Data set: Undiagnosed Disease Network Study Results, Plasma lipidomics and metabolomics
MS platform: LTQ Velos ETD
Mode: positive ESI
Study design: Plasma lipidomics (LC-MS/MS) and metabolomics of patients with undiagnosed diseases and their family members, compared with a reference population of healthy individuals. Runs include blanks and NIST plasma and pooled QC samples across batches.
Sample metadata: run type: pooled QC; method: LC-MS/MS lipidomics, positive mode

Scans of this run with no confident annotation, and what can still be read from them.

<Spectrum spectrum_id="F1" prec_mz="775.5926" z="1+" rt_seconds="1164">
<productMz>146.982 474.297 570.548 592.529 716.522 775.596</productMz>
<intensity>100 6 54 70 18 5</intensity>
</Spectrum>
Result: Ion formula probably C42H84N2O8P+. A better scan would help confirm this.
Peak formulas, by exact mass: 775.596 precursor | 716.522 C39H75NO8P+ | 592.529 C37H70NO4+ | 474.297 C24H45NO6P+

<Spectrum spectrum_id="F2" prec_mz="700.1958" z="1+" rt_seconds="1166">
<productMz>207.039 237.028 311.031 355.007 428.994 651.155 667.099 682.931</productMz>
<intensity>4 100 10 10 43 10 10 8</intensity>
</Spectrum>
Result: Likely siloxane background ion. A better scan would help confirm this.

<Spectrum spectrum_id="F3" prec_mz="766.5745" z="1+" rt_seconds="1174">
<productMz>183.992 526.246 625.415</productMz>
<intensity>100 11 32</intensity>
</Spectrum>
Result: Ion formula probably C44H81NO7P+. A better scan would help confirm this.
Peak formulas, by exact mass: 183.992 C7H5O4P+•
